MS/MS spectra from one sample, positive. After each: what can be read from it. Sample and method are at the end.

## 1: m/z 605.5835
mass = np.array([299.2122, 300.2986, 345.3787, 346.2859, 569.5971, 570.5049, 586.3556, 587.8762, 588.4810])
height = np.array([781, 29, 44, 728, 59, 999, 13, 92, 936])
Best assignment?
Reads as inorganic or metal-containing ion. This scan alone may not settle the call. RT = 1357 s

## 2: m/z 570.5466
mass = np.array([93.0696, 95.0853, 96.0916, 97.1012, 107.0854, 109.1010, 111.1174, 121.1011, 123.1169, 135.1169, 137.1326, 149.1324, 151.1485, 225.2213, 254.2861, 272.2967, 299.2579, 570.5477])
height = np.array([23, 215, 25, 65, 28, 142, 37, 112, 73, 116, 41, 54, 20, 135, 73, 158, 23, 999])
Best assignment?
Best ion formula, uncertain: C35H72NO4+. This scan alone may not settle the call. RT = 1359 s

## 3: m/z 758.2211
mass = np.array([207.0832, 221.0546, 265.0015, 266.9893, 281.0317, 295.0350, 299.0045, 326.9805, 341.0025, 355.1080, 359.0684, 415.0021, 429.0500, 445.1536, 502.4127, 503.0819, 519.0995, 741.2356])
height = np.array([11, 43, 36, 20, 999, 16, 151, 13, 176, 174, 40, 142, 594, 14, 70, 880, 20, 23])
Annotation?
Reads as siloxane background ion. This scan alone may not settle the call. RT = 1361 s

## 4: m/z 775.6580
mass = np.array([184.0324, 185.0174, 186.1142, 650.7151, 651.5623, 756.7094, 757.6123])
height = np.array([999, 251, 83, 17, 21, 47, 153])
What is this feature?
Best ion formula, uncertain: C44H90N2O6P+. What was isolated is the M+2 isotope of that ion. RT = 1361 s

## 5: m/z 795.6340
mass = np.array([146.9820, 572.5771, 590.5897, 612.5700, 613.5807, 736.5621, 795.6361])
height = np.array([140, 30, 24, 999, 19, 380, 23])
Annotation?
Neutral losses: C3H9N to 736.5621. Likely formula C44H89N2O6P ([M+Na]+, ion C44H89N2NaO6P+). Likely class: Sphingolipids. RT = 1361 s

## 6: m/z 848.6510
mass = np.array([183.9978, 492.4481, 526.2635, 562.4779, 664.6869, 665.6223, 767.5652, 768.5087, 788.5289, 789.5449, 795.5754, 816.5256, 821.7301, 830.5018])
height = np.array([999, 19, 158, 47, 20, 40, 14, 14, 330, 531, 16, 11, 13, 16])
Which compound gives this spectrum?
Best ion formula, uncertain: C50H91NO7P+. This scan alone may not settle the call. Much of the strong signal is not assigned to this ion. RT = 1363 s

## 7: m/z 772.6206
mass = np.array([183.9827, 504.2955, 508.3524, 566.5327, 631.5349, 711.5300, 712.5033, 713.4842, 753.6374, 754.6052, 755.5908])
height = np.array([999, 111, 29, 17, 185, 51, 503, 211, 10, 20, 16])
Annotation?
Best ion formula, uncertain: C44H87NO7P+. This scan alone may not settle the call. Much of the strong signal is not assigned to this ion. RT = 1364 s

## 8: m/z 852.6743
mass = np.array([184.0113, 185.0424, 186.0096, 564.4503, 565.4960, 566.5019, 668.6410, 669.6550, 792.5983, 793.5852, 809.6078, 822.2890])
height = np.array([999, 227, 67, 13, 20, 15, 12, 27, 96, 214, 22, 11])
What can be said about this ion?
Best ion formula, uncertain: C50H93NO7P+. What was isolated is the M+2 isotope of that ion. RT = 1373 s

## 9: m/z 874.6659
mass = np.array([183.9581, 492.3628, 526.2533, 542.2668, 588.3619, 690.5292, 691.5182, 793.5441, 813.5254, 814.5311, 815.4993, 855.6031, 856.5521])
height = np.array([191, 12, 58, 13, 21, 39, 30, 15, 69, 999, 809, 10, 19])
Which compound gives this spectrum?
Best ion formula, uncertain: C52H93NO7P+. This scan alone may not settle the call. Much of the strong signal is not assigned to this ion. RT = 1373 s

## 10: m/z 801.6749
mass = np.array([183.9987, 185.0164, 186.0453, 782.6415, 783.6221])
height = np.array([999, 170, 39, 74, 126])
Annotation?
Best ion formula, uncertain: C46H92N2O6P+. What was isolated is the M+2 isotope of that ion. RT = 1375 s

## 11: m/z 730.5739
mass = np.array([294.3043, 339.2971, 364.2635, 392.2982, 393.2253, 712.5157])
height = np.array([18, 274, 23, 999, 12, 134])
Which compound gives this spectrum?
Best ion formula, uncertain: C41H81NO7P+. This scan alone may not settle the call. RT = 1375 s

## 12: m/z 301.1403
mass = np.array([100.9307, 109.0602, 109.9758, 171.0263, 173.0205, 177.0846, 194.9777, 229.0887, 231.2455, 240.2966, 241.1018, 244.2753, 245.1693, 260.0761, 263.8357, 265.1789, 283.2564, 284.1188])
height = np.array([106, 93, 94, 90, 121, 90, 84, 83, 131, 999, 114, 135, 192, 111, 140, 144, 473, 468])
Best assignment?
Best ion formula, uncertain: C16H22NaO4+. This scan alone may not settle the call. RT = 1378 s

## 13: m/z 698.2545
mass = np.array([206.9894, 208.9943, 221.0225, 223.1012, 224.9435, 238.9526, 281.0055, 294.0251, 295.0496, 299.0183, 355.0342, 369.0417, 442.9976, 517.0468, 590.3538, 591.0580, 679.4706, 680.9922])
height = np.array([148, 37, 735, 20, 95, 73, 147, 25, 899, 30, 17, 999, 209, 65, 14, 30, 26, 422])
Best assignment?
Reads as siloxane background ion. This scan alone may not settle the call. RT = 1382 s

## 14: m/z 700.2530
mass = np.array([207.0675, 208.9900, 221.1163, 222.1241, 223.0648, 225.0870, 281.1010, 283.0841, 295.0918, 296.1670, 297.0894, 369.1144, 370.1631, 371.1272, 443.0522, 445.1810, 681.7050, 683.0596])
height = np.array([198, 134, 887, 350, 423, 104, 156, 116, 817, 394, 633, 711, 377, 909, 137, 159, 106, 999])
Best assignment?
Reads as siloxane background ion. This scan alone may not settle the call. RT = 1384 s

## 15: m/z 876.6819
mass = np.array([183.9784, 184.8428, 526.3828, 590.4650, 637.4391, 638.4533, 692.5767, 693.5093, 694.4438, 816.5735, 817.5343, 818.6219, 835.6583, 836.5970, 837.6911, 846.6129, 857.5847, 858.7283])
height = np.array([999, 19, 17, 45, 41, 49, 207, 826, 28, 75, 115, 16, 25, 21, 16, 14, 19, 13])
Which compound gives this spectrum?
Best ion formula, uncertain: C52H95NO7P+. This scan alone may not settle the call. RT = 1388 s

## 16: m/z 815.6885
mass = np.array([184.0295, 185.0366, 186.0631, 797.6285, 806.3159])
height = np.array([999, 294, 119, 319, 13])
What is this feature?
Best ion formula, uncertain: C47H94N2O6P+. What was isolated is the M+2 isotope of that ion. RT = 1394 s

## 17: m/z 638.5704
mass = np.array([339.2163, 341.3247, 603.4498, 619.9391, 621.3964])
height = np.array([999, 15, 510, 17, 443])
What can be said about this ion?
Best ion formula, uncertain: C39H76NO5+. RT = 1398 s

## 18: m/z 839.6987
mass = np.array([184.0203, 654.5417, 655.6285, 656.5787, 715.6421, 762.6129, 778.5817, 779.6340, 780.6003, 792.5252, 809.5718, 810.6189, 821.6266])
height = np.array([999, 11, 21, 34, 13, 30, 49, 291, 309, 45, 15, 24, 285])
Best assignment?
Ion formula C49H96N2O6P+; adduct and structure open. This scan alone may not settle the call. Much of the strong signal is not assigned to this ion. RT = 1399 s

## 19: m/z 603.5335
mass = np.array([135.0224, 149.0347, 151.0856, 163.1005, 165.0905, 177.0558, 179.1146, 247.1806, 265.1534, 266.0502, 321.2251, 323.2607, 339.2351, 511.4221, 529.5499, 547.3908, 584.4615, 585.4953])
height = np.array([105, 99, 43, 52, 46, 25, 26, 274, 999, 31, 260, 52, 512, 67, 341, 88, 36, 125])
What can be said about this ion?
Best ion formula, uncertain: C39H71O4+. Much of the strong signal is not assigned to this ion. RT = 1401 s

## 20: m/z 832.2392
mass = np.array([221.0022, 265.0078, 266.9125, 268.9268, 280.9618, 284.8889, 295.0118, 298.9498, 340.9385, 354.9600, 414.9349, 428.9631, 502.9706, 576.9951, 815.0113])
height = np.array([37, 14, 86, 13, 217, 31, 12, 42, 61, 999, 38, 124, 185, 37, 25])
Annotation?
Reads as siloxane background ion. This scan alone may not settle the call. RT = 1403 s

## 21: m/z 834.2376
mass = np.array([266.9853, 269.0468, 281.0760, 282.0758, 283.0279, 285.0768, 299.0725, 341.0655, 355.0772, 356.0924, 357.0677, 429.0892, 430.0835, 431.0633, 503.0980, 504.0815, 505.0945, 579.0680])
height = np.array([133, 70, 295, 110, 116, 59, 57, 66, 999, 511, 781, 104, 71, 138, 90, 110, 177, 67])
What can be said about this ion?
Reads as siloxane background ion. This scan alone may not settle the call. RT = 1403 s

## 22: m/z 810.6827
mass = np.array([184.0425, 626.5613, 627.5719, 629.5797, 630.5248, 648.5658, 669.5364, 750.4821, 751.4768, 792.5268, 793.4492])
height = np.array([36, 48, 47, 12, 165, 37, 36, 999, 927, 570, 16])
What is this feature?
Ion formula C48H92NO8+; adduct and structure open. This scan alone may not settle the call. Much of the strong signal is not assigned to this ion. RT = 1409 s

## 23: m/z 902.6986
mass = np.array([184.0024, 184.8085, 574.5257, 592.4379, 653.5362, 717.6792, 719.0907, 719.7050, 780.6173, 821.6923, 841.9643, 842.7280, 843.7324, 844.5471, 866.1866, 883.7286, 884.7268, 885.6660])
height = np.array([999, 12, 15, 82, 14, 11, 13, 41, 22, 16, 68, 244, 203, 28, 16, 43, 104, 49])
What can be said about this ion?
Likely the lipid PC O-46:7 (C54H96NO7P, [M+H]+). This scan alone may not settle the call. RT = 1416 s

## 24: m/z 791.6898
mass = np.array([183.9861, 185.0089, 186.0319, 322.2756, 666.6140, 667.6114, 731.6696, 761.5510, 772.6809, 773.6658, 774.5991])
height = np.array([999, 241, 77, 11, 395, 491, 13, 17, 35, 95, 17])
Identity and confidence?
Best ion formula, uncertain: C45H94N2O6P+. What was isolated is the M+2 isotope of that ion. RT = 1418 s

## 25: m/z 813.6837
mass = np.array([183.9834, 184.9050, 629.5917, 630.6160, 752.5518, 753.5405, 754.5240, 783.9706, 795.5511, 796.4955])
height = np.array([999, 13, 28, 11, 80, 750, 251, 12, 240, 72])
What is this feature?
Best ion formula, uncertain: C47H94N2O6P+. Much of the strong signal is not assigned to this ion. RT = 1420 s

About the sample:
Sample origin: Homo sapiens
Acquired on: LTQ Velos ETD
Study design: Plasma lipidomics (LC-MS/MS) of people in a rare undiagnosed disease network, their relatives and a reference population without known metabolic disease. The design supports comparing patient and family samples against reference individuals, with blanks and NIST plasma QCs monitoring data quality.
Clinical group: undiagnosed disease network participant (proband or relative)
Material: blood plasma
Method: LC-MS/MS lipidomics positive mode
Dataset: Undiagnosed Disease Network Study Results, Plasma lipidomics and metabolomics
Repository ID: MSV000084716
